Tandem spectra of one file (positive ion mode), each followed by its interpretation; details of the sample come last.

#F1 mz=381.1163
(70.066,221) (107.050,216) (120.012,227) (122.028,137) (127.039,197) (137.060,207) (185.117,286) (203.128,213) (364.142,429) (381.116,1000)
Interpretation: Fragments with one fitting formula: 127.039 C6H7O3+, 107.050 C7H7O+, 70.066 C4H8N+. Formula: undetermined. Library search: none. Eluted at 331 s.

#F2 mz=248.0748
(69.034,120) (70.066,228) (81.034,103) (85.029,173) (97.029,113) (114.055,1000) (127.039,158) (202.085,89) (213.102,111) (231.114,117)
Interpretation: Best ion formula, uncertain: C12H11N2O4+. The selected precursor is its M+1 isotope peak. Eluted at 332 s.

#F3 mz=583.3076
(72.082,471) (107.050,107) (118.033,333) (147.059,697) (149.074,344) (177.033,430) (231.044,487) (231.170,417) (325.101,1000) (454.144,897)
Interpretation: Fragments with one fitting formula: 107.050 C7H7O+. Formula: undetermined. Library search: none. Eluted at 332 s.

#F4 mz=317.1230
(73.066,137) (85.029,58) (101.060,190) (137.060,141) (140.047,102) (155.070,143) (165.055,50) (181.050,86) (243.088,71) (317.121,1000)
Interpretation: Precursor loses C6H10O5 to 155.070, C6H12O6 to 137.060. Fragments with one fitting formula: 155.070 C8H11O3+, 101.060 C5H9O2+, 85.029 C4H5O2+, 73.066 C4H9O+. Formula: undetermined. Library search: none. Eluted at 333 s.

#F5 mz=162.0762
(60.045,222)(C2H6NO+) (69.034,154)(C4H5O+) (85.029,428)(C4H5O2+) (86.024,175)(C3H4NO2+) (98.061,101)(C5H8NO+) (103.055,470) (126.055,128)(C6H8NO2+) (131.050,1000) (144.066,421)(C6H10NO3+) (162.076,194)(C6H12NO4+ (precursor))
Interpretation: Ion formula C6H12NO4+; adduct and structure open. Eluted at 333 s.

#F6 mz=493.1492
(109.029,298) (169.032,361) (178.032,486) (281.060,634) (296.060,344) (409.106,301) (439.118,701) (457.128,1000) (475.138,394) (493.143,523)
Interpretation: Precursor loses 2 H2O to 457.128, 3 H2O to 439.118. Fragments with one fitting formula: 109.029 C6H5O2+. Formula: undetermined. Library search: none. Eluted at 334 s.

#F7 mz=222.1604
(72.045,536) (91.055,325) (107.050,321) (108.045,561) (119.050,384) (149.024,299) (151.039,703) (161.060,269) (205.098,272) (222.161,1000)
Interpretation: Best ion formula, uncertain: C12H20N3O+. A better scan would help confirm this. Eluted at 334 s.

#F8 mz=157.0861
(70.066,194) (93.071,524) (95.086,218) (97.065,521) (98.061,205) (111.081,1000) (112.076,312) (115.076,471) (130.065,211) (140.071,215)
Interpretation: Precursor loses C2H2O to 115.076, CH2O2 to 111.081, C2H4O2 to 97.065, CH2O2 + H2O to 93.071. Fragments with one fitting formula: 115.076 C6H11O2+, 112.076 C6H10NO+, 111.081 C7H11O+, 98.061 C5H8NO+, 97.065 C6H9O+, 95.086 C7H11+, 93.071 C7H9+. Formula: undetermined. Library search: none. Eluted at 335 s.

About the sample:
Source: Cyrtopodium glutiniferum
Acquired on: Q Exactive Plus
Preparation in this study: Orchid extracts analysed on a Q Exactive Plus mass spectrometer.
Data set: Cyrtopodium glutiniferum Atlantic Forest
